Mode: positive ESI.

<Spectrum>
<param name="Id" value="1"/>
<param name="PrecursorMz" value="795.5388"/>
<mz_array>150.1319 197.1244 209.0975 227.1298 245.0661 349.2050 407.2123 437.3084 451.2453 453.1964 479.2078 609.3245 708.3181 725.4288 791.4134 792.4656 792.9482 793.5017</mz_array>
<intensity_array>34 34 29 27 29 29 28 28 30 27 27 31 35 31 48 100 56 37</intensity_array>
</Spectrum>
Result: Ion formula probably C39H80NaO14+. This ion alone may not settle the call. RT 4.4 min.

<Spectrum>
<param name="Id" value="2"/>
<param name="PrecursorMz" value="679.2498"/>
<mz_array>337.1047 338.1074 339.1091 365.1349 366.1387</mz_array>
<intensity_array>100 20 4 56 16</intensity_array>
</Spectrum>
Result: Ion formula probably C38H40NaO10+. This ion alone may not settle the call. Confidence 0.62. RT 4.5 min.

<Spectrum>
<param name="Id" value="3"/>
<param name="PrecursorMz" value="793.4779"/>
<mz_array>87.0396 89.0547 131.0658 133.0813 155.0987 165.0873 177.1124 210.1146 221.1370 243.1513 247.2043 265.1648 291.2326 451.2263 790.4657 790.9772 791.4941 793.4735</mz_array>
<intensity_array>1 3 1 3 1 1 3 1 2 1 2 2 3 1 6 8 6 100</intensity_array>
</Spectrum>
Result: Ion formula probably C36H73O18+. RT 4.6 min.

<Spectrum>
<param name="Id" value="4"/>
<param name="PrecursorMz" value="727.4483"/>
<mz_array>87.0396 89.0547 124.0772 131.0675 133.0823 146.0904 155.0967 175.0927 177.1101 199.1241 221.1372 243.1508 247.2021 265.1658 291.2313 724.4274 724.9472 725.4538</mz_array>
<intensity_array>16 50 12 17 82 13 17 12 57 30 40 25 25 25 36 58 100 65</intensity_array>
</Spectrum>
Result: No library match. No formula scored well. Fragments with one fitting formula: 146.0904 C5H12N3O2+. RT 4.6 min.

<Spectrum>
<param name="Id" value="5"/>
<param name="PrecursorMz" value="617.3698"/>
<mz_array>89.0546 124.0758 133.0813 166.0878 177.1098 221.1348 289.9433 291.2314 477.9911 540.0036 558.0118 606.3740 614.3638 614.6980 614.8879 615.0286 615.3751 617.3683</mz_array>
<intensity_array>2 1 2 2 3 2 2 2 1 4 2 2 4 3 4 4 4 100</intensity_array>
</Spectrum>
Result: Ion formula probably C28H57O14+. This scan alone may not settle the call. RT 4.6 min.

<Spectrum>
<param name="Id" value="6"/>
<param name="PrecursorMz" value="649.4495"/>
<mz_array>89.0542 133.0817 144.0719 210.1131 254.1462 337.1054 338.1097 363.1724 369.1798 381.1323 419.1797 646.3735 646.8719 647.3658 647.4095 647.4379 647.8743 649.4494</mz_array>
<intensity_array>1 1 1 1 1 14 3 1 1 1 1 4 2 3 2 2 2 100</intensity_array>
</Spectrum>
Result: Ion formula probably C32H66NaO11+. This ion alone may not settle the call. RT 4.7 min.

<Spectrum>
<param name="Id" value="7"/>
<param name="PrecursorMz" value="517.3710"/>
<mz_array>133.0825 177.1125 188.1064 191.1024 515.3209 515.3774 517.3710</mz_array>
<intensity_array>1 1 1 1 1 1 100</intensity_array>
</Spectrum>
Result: Ion formula probably C26H54NaO8+. This scan alone may not settle the call. RT 4.7 min.

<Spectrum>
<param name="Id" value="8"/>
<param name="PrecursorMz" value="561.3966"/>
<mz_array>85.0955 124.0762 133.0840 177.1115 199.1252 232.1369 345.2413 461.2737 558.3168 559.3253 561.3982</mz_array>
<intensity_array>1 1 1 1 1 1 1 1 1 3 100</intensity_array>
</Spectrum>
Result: Ion formula probably C28H58NaO9+. This scan alone may not settle the call. RT 4.7 min.

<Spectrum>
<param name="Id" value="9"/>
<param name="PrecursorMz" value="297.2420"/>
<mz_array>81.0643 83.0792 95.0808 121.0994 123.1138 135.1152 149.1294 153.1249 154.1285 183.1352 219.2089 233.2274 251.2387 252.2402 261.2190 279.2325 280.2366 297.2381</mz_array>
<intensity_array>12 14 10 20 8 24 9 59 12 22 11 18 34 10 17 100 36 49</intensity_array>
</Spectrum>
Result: Likely formula C18H32O3 ([M+H]+, ion C18H33O3+). Confidence 0.83. RT 4.7 min.
Peak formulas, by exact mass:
- 121.0994 C9H13+
- 135.1152 C10H15+
- 183.1352 C11H19O2+
- 219.2089 C16H27+ (loss of C2H6O3)
- 233.2274 C17H29+ (loss of CH2O2 + H2O)
- 261.2190 C18H29O+ (loss of 2 H2O)
- 279.2325 C18H31O2+ (loss of H2O)
- 297.2381 C18H33O3+ precursor

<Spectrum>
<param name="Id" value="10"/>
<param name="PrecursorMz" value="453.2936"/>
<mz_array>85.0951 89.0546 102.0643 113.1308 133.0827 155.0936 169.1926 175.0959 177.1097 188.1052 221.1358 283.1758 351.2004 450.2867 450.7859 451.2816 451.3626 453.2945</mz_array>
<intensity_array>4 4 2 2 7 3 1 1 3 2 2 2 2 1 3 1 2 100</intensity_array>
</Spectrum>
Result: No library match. No formula scored well. Fragments with one fitting formula: 169.1926 C12H25+, 113.1308 C8H17+, 102.0643 C3H8N3O+. RT 4.8 min.

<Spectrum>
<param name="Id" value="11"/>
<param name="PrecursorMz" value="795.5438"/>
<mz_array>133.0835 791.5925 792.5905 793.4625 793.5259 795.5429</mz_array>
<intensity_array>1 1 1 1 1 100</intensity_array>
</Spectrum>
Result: Ion formula probably C39H80NaO14+. This ion alone may not settle the call. RT 4.8 min.

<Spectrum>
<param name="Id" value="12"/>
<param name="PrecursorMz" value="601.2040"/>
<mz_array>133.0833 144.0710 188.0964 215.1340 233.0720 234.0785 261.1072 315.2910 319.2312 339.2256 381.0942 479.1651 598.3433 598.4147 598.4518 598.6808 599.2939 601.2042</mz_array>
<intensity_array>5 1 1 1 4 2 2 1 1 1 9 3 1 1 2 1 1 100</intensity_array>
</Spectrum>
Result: Ion formula probably C25H38NaO15+. This spectrum alone may not be enough to confirm it. RT 4.8 min.

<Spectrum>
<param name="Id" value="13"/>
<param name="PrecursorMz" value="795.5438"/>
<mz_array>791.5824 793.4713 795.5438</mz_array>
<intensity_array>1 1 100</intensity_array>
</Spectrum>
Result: Ion formula probably C39H80NaO14+. This ion alone may not settle the call. RT 4.8 min.

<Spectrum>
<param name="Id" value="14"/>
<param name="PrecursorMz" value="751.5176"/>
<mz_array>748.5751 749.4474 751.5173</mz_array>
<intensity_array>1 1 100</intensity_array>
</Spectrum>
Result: Ion formula C37H76NaO13+; adduct and structure open. This ion alone may not settle the call. RT 4.8 min.

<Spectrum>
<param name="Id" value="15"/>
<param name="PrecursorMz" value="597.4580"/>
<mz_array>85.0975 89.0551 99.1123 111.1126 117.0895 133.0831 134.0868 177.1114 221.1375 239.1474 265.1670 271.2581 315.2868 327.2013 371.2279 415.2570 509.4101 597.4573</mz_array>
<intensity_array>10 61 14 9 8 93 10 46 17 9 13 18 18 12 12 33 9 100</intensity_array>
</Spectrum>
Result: Likely formula C31H64O10 ([M+H]+, ion C31H65O10+). RT 4.9 min.

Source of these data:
Source: Homo sapiens
Acquired on: maXis
Material: skin
Clinical group: healthy
Dataset: DrugMetabolism
Accession: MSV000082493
